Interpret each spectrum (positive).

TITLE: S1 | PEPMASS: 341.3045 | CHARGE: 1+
55.0194:6,57.0704:38 (C4H9+),62.9601:5,71.0631:5,71.0859:21 (C5H11+),81.0702:10 (C6H9+),
83.0861:5 (C6H11+),85.1014:27 (C6H13+),86.9781:6,87.8658:5,90.9724:5,95.0857:10 (C7H11+),
97.1009:6 (C7H13+),109.1012:8 (C8H13+),119.1376:7,341.3059:100 (C21H41O3+ precursor)
END
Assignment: Tentatively the lipid MG 18:0 (C21H42O4, [M+H-H2O]+). (p = 0.65). Retention 469 s.

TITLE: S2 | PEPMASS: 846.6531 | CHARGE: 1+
55.0547:9 (C4H7+),57.0704:44 (C4H9+),69.0701:4,71.0858:64 (C5H11+),73.0649:13 (C4H9O+),85.1012:37 (C6H13+),
87.0442:26 (C4H7O2+),89.0597:100 (C4H9O2+),97.1014:3,99.1169:5 (C7H15+),117.0913:20 (C6H13O2+),133.0859:51 (C6H13O3+),
177.1124:14 (C8H17O4+),183.2105:5 (C13H27+),598.7212:3,618.4576:3
END
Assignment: C43H92NO14+; most likely C43H88O14 as [M+NH4]+. No structure assigned. (p = 0.73). Retention 535 s.

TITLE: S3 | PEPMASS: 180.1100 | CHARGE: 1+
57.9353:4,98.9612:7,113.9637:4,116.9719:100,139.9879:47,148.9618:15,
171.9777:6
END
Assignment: Reads as inorganic or metal-containing ion. (p = 0.80). Retention 524 s.

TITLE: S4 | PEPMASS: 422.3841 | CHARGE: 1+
57.0703:79 (C4H9+),59.0496:5 (C3H7O+),69.0702:9 (C5H9+),71.0858:98 (C5H11+),73.0650:14 (C4H9O+),85.1012:65 (C6H13+),
87.0440:5 (C4H7O2+),89.0597:100,97.1012:5 (C7H13+),99.1168:14 (C7H15+),113.1326:9 (C8H17+),133.0858:68,
151.0966:53 (C6H15O4+),183.2110:18 (C13H27+),223.1544:13 (C10H23O5+),315.2885:9,333.3010:8 (C19H41O4+ loss of C4H11NO),405.3568:15 (C23H49O5+ loss of NH3)
END
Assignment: C23H52NO5+; most likely C23H48O5 as [M+NH4]+. No structure assigned. (p = 0.88). Retention 525 s.

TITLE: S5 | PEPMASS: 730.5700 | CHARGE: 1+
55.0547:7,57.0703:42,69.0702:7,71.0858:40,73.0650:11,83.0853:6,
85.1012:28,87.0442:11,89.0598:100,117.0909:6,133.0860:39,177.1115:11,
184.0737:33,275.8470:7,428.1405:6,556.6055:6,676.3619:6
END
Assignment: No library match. No confident formula. By mass alone: 133.0860 C6H13O3+, 117.0909 C6H13O2+, 89.0598 C4H9O2+, 87.0442 C4H7O2+, 85.1012 C6H13+, 83.0853 C6H11+, 73.0650 C4H9O+, 71.0858 C5H11+, 69.0702 C5H9+, 57.0703 C4H9+, 55.0547 C4H7+. Retention 509 s.

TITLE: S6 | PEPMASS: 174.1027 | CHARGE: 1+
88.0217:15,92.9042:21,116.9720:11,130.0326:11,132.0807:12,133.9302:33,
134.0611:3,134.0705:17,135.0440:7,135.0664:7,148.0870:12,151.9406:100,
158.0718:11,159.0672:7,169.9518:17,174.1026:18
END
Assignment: Tentative composition C10H12N3+. The call may need more than this one scan. Much of the strong signal is not assigned to this ion. Retention 504 s.

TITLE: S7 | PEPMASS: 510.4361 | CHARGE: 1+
55.0547:4 (C4H7+),57.0703:52 (C4H9+),59.0496:5 (C3H7O+),71.0858:66 (C5H11+),73.0650:14 (C4H9O+),85.1013:38 (C6H13+),
87.0443:14 (C4H7O2+),89.0597:100,99.1168:8 (C7H15+),113.1322:3,117.0911:10 (C6H13O2+),133.0858:62,
151.0964:4,177.1120:9,183.2105:9 (C13H27+),221.1385:8,239.1492:26 (C10H23O6+),315.2881:4
END
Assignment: Tentatively CCCCCCCCCCCCCCCOCCOCCOCCOCCOCCOCCO or a related isomer (C27H56O7, [M+NH4]+). (p = 0.52). Retention 517 s.
Possible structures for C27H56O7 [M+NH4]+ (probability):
CCCCCCCCCCCCCCCOCCOCCOCCOCCOCCOCCO: 37%
other: 63%

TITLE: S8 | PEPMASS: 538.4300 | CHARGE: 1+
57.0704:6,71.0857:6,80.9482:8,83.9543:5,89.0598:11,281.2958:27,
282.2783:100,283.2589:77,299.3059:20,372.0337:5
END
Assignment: Tentative composition C28H60NO8+. Retention 527 s.

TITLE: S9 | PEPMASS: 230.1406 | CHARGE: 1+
58.0655:10 (C3H8N+),142.9925:7,148.0865:13 (C8H10N3+ loss of C4H6N2),230.1411:100 (C12H16N5+ precursor)
END
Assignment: C12H16N5+; most likely C12H15N5 as [M+H]+. No structure assigned. This scan alone may not settle the call. (p = 0.82). Retention 467 s.

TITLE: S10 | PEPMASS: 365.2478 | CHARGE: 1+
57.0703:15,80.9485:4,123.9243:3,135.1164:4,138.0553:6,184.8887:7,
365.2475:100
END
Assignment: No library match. No confident formula. By mass alone: 138.0553 C7H8NO2+, 135.1164 C10H15+, 57.0703 C4H9+. Retention 482 s.

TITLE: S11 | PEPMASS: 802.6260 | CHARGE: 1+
55.0548:3,57.0704:40 (C4H9+),71.0858:38 (C5H11+),73.0649:17 (C4H9O+),83.0857:4,85.1013:33 (C6H13+),
87.0440:17 (C4H7O2+),89.0597:100 (C4H9O2+),97.1011:3,99.1168:5 (C7H15+),111.1166:3,113.1323:3,
117.0910:17 (C6H13O2+),133.0857:40 (C6H13O3+),177.1122:16 (C8H17O4+),183.2106:4 (C13H27+),184.0733:14 (C9H12O4+•)
END
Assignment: Tentative composition C41H88NO13+. (p = 0.67). Retention 533 s.
Possible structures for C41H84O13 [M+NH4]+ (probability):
CCCCCCCCCCCCCOCCOCCOCCOCCOCCOCCOCCOCCOCCOCCOCCOCCOCCCC: 15%
CCCCCCCCCCCCCCCCCOCCOCCOCCOCCOCCOCCOCCOCCOCCOCCOCCOCCO: 8%
other: 77%

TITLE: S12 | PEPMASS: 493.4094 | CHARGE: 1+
55.0546:4,57.0703:80 (C4H9+),59.0498:29 (C3H7O+),69.0702:4 (C5H9+),71.0858:98 (C5H11+),73.0652:7 (C4H9O+),
85.1012:61 (C6H13+),87.0444:11 (C4H7O2+),89.0596:100,117.0910:10 (C6H13O2+),133.0863:28,429.7715:5
END
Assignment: Tentative composition C27H57O7+. (p = 0.70). Retention 520 s.
Possible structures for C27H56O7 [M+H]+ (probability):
CCCCCCCCCCCCOCC(C)OCC(C)OCC(C)OCCOCCOCCO: 30%
CCCCCCCCCCCCCOCC(C)OCC(C)OCCOCCOCCOCCO: 5%
other: 65%

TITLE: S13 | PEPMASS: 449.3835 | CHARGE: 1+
57.0704:52 (C4H9+),59.0496:7 (C3H7O+),71.0858:58 (C5H11+),73.0650:11 (C4H9O+),85.1012:33 (C6H13+),87.0440:4,
89.0597:100,90.9767:33,117.0914:3,133.0859:16,177.1118:14,195.1233:14 (C8H19O5+),
369.2989:9 (C22H41O4+ loss of C3H12O2),377.3245:3
END
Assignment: Tentatively CCCCCCCCCCCCCCCOCCOCCOCCOCCOCCO or a related isomer (C25H52O6, [M+H]+). (p = 0.60). Retention 522 s.
Possible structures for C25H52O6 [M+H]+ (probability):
CCCCCCCCCCCCCCCOCCOCCOCCOCCOCCO: 60%
other: 40%

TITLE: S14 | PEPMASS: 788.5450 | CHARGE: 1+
57.0703:6 (C4H9+),59.0496:6 (C3H7O+),67.0545:12 (C5H7+),69.0702:7 (C5H9+),71.0857:4 (C5H11+),81.0699:15 (C6H9+),
83.0856:6 (C6H11+),86.0965:13 (C5H12N+),95.0854:14 (C7H11+),97.1009:10 (C7H13+),107.0850:4,109.1010:12 (C8H13+),
121.1008:5 (C9H13+),184.0732:100 (C5H15NO4P+),185.0765:15,320.9152:3,339.2933:4,603.5347:14 (C39H71O4+)
END
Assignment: Probably PS 36:2, C42H78NO10P, as [M+H]+. (p = 0.82). Retention 517 s.

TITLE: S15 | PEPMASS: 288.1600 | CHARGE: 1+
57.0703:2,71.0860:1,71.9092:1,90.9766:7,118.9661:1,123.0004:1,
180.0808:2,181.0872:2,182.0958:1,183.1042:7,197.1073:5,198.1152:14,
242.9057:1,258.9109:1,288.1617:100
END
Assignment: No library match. No confident formula. By mass alone: 71.0860 C5H11+, 57.0703 C4H9+. Retention 467 s.

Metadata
Source given for the study: food fermentation metagenome
Acquired on: Q Exactive
Preparation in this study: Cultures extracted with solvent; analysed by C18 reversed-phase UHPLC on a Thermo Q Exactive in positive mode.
Method: C18 RP-UHPLC positive, Q Exactive
Study: cheese cultures - Jan 2018
Tags: cheese, bacteria, fungi, untargeted
